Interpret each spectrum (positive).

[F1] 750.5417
105.072,14
121.103,17
133.097,14
146.981,21
161.101,15
164.015,17
167.031,15
184.074,100
185.077,25
201.169,15
202.983,15
203.175,15
209.129,14 (C9H22O3P+)
275.152,14 (C16H21NO3+•)
279.267,16 (C19H35O+)
337.270,14
361.265,27
363.301,17 (C20H44O3P+)
364.251,16
385.272,61
386.271,30 (C24H36NO3+)
389.292,14
392.292,16 (C20H43NO4P+)
405.048,14
518.693,15
609.525,14 (C41H69O3+)
611.535,22
746.602,25
-> Ion formula probably C43H77NO7P+. Class: Glycerophospholipids. It comes off at 494 s.

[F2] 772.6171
86.100,6
95.088,6
124.998,15
126.000,5
135.005,5
146.983,9
164.009,5
184.074,100
185.079,17
265.247,5
349.990,5
364.883,6
385.304,6
386.282,5
414.258,5
495.948,6
528.490,5
528.586,6
559.205,5
575.503,5 (C37H67O4+)
584.504,5
628.529,7
630.499,6
711.548,7
712.552,7
713.564,5
717.451,5
723.545,5
-> Probably PC O-36:2, C44H86NO7P, as [M+H]+. It comes off at 480 s.

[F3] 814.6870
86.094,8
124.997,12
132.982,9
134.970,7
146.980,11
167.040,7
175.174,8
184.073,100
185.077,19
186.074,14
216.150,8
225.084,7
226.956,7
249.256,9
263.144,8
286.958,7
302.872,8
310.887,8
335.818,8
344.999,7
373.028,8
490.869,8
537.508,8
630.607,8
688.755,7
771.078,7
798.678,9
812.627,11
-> A weak lead: SM 42:2;O2, C47H93N2O6P, [M+H]+. What was isolated is the M+1 isotope of that ion. It comes off at 452 s.

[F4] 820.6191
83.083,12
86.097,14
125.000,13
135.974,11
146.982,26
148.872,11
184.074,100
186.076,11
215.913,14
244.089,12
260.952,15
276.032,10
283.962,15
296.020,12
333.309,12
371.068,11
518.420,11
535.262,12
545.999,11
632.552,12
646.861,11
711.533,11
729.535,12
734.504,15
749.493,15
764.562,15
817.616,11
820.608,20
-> A weak lead: PC O-40:6, C48H86NO7P, [M+H]+. It comes off at 484 s.

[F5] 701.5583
95.088,5
98.985,4 (H4O4P+)
120.970,4
125.006,8
135.005,4
146.982,11
150.973,5
160.005,4
160.085,5
162.061,4
184.072,100
185.074,10
234.126,4
250.922,5
292.905,4
339.287,10 (C21H39O3+)
340.287,5
364.250,10
516.494,4
518.407,4
699.523,5
-> Probably SM 34:2;O2, C39H77N2O6P, as [M+H]+. It comes off at 482 s.

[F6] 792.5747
96.056,4
97.103,5
104.110,5
124.998,4
146.983,10
182.796,4
184.073,100
185.072,5
267.268,7 (C18H35O+)
339.294,4
528.357,5
603.543,4
604.540,4 (C35H75NO4P+)
605.544,12
606.552,12
607.521,5 (C38H72O3P+)
607.555,5
648.492,6 (C35H71NO7P+)
730.480,4
732.496,7
734.510,6
735.536,6
736.527,5
790.563,5
792.586,6
-> A weak lead: PC 34:1;O2, C42H82NO10P, [M+H]+. It comes off at 537 s.

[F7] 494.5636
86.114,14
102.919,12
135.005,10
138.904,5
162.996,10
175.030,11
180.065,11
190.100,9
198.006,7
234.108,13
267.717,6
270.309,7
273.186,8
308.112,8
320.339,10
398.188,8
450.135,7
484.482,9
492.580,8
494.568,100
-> Ion formula probably C34H72N+. A better scan would help confirm this. It comes off at 490 s.

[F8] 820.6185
53.999,8
124.997,9
138.055,10 (C7H8NO2+)
146.987,10
173.123,9
176.859,9
184.073,100
184.108,9 (C6H19NO3P+)
185.077,20
186.072,10
209.129,8 (C9H22O3P+)
253.062,9 (C12H14O4P+)
272.116,9
316.989,8
346.998,8
490.896,8
498.217,9
507.896,8
555.080,8
601.616,8
635.520,14
713.553,8
757.553,8 (C46H78O6P+ loss of C2H9NO)
758.549,8 (C45H77NO6P+ loss of C3H10O)
759.521,12
760.560,9 (C45H79NO6P+ loss of C3H8O)
818.592,12
820.615,19 (C48H87NO7P+ (precursor))
-> C48H87NO7P+; most likely C48H86NO7P as [M+H]+. No structure assigned. Class: Glycerophospholipids. It comes off at 506 s.

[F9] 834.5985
96.923,9
140.061,11
146.981,10
147.986,9
184.073,100
185.081,9 (C9H13O4+)
208.007,14
280.912,10
356.097,9
363.290,11 (C23H39O3+)
389.304,11 (C25H41O3+)
492.381,9
528.463,11 (C31H62NO5+)
573.559,10 (C39H73O2+)
630.558,9
649.541,9
651.539,9
652.506,9
653.466,12
653.575,10
704.285,9
754.580,11
772.597,11 (C47H83NO5P+ loss of CH2O3)
776.596,11 (C46H83NO6P+ loss of C2H2O2)
817.605,9
832.497,11
832.593,10
834.604,21 (C48H85NO8P+ (precursor))
-> Probably PC 40:6, C48H84NO8P, as [M+H]+. It comes off at 534 s.

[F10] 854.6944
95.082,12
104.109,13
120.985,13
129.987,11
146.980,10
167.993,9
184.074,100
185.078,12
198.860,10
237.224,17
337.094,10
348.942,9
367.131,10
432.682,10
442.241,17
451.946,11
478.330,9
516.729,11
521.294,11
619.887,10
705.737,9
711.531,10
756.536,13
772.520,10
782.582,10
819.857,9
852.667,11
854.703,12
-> Ion formula probably C50H97NO7P+. A better scan would help confirm this. It comes off at 503 s.

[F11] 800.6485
45.922,5
68.973,5
124.043,5
140.068,5
146.980,5
168.062,7
184.072,100
184.115,6
185.075,20
186.068,4
195.004,5 (C5H8O6P+)
238.226,4
351.863,5
387.279,4
405.888,5
478.967,5
520.496,5
619.475,5
627.542,4
652.506,4
666.499,6
681.850,4
682.468,4
683.485,4
798.553,6
800.643,11 (C46H91NO7P+ (precursor))
-> Ion formula probably C46H91NO7P+. It comes off at 505 s.

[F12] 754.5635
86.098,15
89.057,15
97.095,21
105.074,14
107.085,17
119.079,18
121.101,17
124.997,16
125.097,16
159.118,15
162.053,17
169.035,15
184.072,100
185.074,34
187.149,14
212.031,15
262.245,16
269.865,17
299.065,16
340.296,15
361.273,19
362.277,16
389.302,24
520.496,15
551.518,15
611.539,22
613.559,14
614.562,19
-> No formula scored well. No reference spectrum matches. It comes off at 525 s.

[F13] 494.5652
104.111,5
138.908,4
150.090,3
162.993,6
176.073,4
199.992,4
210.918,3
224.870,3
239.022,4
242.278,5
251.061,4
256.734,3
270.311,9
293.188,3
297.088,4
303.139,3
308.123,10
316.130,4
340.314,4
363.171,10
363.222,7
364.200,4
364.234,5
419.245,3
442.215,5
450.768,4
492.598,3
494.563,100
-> Ion formula probably C34H72N+. It comes off at 516 s.

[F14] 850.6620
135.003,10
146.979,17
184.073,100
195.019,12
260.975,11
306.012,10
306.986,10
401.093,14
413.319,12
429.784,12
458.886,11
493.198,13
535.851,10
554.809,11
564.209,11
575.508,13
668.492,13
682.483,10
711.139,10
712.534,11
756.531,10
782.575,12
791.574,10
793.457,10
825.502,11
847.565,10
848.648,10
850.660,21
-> Ion formula probably C50H93NO7P+. A better scan would help confirm this. It comes off at 527 s.

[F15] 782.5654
86.099,9
115.081,11
120.068,9
131.154,7
134.020,9
135.009,8
146.981,8
168.034,10
184.034,9
184.072,100
219.212,7 (C16H27+)
262.258,7
282.276,7
301.217,6 (C20H29O2+)
338.270,8 (C20H36NO3+)
372.744,6
441.050,8
486.922,7
494.925,10
599.519,9
600.498,7 (C38H66NO4+)
612.721,8
612.932,9
630.194,7
635.966,9
706.618,7
723.532,13 (C42H76O7P+ loss of C2H5NO)
727.560,9 (C42H80O7P+ loss of C2HNO)
-> Probably PC 36:4, C44H80NO8P, as [M+H]+. It comes off at 427 s.

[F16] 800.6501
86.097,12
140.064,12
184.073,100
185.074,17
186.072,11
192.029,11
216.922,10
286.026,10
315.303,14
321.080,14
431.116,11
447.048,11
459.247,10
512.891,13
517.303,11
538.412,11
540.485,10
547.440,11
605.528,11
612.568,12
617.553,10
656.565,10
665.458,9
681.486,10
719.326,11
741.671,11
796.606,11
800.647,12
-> Probably PC O-38:2, C46H90NO7P, as [M+H]+. It comes off at 478 s.

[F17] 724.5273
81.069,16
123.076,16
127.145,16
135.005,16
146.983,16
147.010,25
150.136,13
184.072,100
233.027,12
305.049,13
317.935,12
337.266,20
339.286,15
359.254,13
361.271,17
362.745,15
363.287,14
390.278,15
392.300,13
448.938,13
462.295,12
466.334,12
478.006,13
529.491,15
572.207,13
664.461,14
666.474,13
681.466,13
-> Ion formula probably C41H75NO7P+. It comes off at 486 s.

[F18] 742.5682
107.083,6
139.145,9
151.834,8
184.073,100
191.039,8
281.299,6
313.270,10
337.284,6
339.276,6
365.084,9
379.316,6
381.255,7 (C22H38O3P+)
416.871,7
447.309,7
471.289,6 (C25H44O6P+)
502.339,6
511.078,6
519.231,6
535.487,6 (C31H68O4P+)
579.190,7
599.493,10
602.514,8 (C38H68NO4+)
605.607,6
679.531,7
681.488,7
683.492,9
685.478,7
725.492,7
-> A weak lead: PC O-34:3, C42H80NO7P, [M+H]+. A better scan would help confirm this. It comes off at 495 s.

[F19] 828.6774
96.923,9
140.066,22
146.980,16
184.074,100
185.083,8
203.198,10
216.924,10
224.021,10
232.078,10
264.264,10
321.950,11
334.202,9 (C19H28NO4+)
403.010,8
407.862,8
450.890,8
471.924,8
472.909,8
514.464,9
528.491,10
575.479,8 (C33H68O5P+)
625.602,10
645.511,13
711.539,9
741.677,8
767.567,8
769.589,9
770.466,14
826.661,10
-> A weak lead: PC O-40:2, C48H94NO7P, [M+H]+. A better scan would help confirm this. It comes off at 523 s.

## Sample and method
MS platform: maXis
Run type: blank
Method: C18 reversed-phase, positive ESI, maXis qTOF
Study: Cross Sectional CF Sputum Samples
Keywords: cystic fibrosis, sputum
